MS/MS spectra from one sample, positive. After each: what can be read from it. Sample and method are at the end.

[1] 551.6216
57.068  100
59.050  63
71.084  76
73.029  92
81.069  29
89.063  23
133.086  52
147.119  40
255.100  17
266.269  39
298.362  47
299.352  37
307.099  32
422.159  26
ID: Small ions: 73.029 C3H5O2+, 71.084 C5H11+, 59.050 C3H7O+, 57.068 C4H9+. No formula scored well. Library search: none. It comes off at 5.9 min.

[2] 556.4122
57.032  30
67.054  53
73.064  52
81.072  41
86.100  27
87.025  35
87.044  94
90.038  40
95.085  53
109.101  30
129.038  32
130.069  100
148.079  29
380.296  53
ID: Small ions: 109.101 C8H13+, 95.085 C7H11+, 87.044 C4H7O2+, 67.054 C5H7+, 57.032 C3H5O+. No formula scored well. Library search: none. It comes off at 4.7 min.

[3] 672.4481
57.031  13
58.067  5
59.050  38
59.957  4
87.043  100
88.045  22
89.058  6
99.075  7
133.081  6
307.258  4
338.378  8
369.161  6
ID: Small ions: 89.058 C4H9O2+, 87.043 C4H7O2+, 59.050 C3H7O+. No formula scored well. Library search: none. It comes off at 5.8 min.

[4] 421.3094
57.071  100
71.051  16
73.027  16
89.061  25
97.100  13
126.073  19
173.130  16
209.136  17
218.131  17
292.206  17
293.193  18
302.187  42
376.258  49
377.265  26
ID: Small ions: 97.100 C7H13+, 89.061 C4H9O2+, 73.027 C3H5O2+, 57.071 C4H9+. Possible markers: 89.061 (polyethylene glycol unit). No formula scored well. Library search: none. It comes off at 5.4 min.

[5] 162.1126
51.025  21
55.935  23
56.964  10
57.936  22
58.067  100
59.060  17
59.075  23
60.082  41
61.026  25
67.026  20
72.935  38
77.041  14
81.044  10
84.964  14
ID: Tentative composition C7H16NO3+. This scan alone may not settle the call. Much of the strong signal is not assigned to this ion. It comes off at 6.9 min.

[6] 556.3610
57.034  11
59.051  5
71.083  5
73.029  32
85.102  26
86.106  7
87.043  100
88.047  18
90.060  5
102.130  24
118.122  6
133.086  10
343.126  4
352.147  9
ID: Small ions: 118.122 C6H16NO+, 87.043 C4H7O2+, 85.102 C6H13+, 73.029 C3H5O2+, 57.034 C3H5O+. Ranked ion formulas (unconfirmed): C33H50NO6+, score 0.36; C26H55NO9P+, score 0.16. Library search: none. It comes off at 5.6 min.

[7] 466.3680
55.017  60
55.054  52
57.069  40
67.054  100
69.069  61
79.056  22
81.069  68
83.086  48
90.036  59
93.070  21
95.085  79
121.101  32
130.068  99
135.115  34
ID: Small ions: 121.101 C9H13+, 93.070 C7H9+, 83.086 C6H11+, 79.056 C6H7+, 69.069 C5H9+, 57.069 C4H9+, 55.054 C4H7+, 55.017 C3H3O+. No formula scored well. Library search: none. It comes off at 4.6 min.

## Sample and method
Source given for the study: Marine sponges, algae and tunicates
Study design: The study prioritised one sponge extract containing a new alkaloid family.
Extract: n-BuOH partition of EtOH extract
Material: marine sponge n-BuOH extract
Method: UPLC-QTOF MS/MS, Agilent 6545
Study: Marine Specimens Lab
MassIVE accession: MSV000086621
